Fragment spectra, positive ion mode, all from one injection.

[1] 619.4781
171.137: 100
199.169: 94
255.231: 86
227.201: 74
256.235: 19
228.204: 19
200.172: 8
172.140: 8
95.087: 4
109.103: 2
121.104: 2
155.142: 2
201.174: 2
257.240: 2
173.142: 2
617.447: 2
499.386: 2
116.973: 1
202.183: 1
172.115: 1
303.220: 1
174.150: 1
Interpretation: Ion formula probably C34H67O9+. This ion alone may not settle the call. tR 435 s.

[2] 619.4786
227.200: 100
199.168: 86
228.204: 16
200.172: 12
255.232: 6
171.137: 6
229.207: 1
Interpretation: Ion formula probably C34H67O9+. This ion alone may not settle the call. tR 433 s.

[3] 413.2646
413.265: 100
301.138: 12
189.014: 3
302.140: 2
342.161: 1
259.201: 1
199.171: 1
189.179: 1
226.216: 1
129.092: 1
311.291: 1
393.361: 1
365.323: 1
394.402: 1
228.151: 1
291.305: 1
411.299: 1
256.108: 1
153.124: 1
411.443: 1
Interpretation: The ion is C24H38NaO4+. tR 442 s.

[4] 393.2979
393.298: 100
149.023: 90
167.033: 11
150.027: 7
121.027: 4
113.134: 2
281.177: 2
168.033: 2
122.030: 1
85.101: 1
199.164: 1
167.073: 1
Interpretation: Likely formula C22H42O4 ([M+Na]+, ion C22H42NaO4+). tR 439 s.

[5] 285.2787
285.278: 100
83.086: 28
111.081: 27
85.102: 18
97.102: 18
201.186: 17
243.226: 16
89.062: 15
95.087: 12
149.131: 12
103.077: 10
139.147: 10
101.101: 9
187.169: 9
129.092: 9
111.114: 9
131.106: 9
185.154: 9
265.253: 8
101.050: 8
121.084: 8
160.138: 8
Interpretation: Assigned ions: 187.169 C11H23O2+, 149.131 C11H17+, 139.147 C10H19+, 111.081 C7H11O+, 97.102 C7H13+, 83.086 C6H11+. Likely formula C18H36O2 ([M+H]+, ion C18H37O2+). tR 441 s.

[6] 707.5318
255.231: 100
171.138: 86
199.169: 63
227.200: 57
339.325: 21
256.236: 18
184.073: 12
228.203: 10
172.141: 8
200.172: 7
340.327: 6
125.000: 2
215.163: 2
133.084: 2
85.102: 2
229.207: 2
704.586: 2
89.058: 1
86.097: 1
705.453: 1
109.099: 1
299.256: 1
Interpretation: Assigned ions: 255.231 C16H31O2+, 227.200 C14H27O2+, 199.169 C12H23O2+, 171.138 C10H19O2+. Ion formula probably C38H75O11+. tR 418 s.
Structure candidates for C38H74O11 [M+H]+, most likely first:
CCCCCCCCCCCCCC(=O)OCCOCCOCCOCCOCCOCCOCCOCCOC(=O)CCCCCCC (in silico): 0.14
none of these: 0.86

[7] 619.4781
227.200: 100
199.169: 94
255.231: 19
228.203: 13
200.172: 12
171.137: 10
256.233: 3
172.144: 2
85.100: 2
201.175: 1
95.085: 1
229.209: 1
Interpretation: Ion formula probably C34H67O9+. This ion alone may not settle the call. tR 434 s.

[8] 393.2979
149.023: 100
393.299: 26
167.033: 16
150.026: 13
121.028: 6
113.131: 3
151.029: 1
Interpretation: Likely formula C22H42O4 ([M+Na]+, ion C22H42NaO4+). tR 440 s.

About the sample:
Organism or sample type: Homo sapiens
Mass spectrometer: maXis
This injection: method: maXis QTOF LC-MS; treatment: diet with fewer than 10 types of plants
Study: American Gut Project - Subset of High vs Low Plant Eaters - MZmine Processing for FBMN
